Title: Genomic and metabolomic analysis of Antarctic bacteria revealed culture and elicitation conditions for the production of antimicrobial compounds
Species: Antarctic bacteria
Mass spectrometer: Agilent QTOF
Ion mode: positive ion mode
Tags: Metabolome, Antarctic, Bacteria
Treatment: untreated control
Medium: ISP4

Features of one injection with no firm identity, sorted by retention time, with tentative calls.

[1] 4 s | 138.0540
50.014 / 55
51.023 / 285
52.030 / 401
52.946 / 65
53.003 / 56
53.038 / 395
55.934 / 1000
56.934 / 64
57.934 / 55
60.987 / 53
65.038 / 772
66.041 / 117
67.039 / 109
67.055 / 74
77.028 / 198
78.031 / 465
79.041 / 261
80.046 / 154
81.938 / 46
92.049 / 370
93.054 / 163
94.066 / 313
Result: The ion is C7H8NO2+. Likely class: Pyridines and derivatives.
Peaks: 51.023 = C4H3+ loss of C3H5NO2; 53.003 = C3HO+ loss of C4H7NO; 53.038 = C4H5+ loss of C3H3NO2; 65.038 = C5H5+ loss of C2H3NO2; 67.055 = C5H7+ loss of C2HNO2; 92.049 = C6H6N+ loss of CH2O2; 94.066 = C6H8N+ loss of CO2

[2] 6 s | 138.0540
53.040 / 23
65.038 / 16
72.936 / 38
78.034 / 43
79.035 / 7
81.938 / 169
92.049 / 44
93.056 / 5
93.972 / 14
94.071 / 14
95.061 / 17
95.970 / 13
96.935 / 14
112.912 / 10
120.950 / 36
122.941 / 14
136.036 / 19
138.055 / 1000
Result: The ion is C7H8NO2+. This scan alone may not settle the call.

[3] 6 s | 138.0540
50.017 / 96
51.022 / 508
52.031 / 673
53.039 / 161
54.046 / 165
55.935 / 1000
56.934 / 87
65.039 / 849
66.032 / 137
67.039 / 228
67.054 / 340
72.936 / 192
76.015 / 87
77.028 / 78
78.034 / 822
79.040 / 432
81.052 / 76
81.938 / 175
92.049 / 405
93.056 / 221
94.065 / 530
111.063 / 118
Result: The ion is C7H8NO2+. Likely class: Pyridines and derivatives.
Peaks: 51.022 = C4H3+ loss of C3H5NO2; 53.039 = C4H5+ loss of C3H3NO2; 65.039 = C5H5+ loss of C2H3NO2; 66.032 = C4H4N+ loss of C3H4O2; 67.054 = C5H7+ loss of C2HNO2; 78.034 = C5H4N+ loss of C2H4O2; 92.049 = C6H6N+ loss of CH2O2; 94.065 = C6H8N+ loss of CO2

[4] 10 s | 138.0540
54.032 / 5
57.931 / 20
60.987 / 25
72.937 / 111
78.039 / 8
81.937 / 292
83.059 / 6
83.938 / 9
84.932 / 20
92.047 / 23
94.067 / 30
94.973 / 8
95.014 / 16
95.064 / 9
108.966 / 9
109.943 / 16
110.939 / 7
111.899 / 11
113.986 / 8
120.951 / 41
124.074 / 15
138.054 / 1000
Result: The ion is C7H8NO2+. This scan alone may not settle the call.

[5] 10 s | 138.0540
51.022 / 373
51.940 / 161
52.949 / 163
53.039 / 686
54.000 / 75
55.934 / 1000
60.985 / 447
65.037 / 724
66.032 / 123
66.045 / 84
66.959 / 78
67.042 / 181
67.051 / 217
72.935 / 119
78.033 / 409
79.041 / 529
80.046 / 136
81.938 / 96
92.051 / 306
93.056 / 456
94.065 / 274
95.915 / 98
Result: The ion is C7H8NO2+.
Peaks: 51.022 = C4H3+ loss of C3H5NO2; 53.039 = C4H5+ loss of C3H3NO2; 65.037 = C5H5+ loss of C2H3NO2; 78.033 = C5H4N+ loss of C2H4O2; 92.051 = C6H6N+ loss of CH2O2; 94.065 = C6H8N+ loss of CO2

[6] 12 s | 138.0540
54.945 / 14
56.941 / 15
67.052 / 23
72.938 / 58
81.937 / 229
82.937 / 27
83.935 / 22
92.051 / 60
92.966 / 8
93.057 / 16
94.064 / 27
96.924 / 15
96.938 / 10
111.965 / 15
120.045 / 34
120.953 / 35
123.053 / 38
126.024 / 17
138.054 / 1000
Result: The ion is C7H8NO2+. This scan alone may not settle the call.

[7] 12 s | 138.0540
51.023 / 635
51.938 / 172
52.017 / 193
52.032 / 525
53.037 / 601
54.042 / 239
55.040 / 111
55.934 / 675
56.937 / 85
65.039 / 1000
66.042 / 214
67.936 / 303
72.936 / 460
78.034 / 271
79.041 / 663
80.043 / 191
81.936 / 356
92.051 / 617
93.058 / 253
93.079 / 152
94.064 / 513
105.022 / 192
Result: Tentatively Trigonelline, C[n+]1cccc(C(=O)[O-])c1 (C7H8NO2, [M]+).
Ranked candidates: Trigonelline, C[n+]1cccc(C(=O)[O-])c1 as [M]+ (0.56); Homarine, C[n+]1ccccc1C(=O)[O-] as [M+H]+ (0.08); not listed (0.36)
Peaks: 51.023 = C4H3+ loss of C3H5NO2; 52.017 = C3H2N+ loss of C4H6O2; 53.037 = C4H5+ loss of C3H3NO2; 65.039 = C5H5+ loss of C2H3NO2; 78.034 = C5H4N+ loss of C2H4O2; 92.051 = C6H6N+ loss of CH2O2; 94.064 = C6H8N+ loss of CO2

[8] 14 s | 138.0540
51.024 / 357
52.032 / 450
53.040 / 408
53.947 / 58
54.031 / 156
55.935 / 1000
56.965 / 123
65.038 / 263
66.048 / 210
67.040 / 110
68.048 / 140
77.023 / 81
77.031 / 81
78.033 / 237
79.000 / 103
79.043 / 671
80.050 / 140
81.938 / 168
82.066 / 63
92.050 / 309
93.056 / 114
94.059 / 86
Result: The ion is C7H8NO2+. Likely class: Pyridines and derivatives.
Peaks: 65.038 = C5H5+ loss of C2H3NO2; 78.033 = C5H4N+ loss of C2H4O2; 80.050 = C5H6N+ loss of C2H2O2; 82.066 = C5H8N+ loss of C2O2; 92.050 = C6H6N+ loss of CH2O2
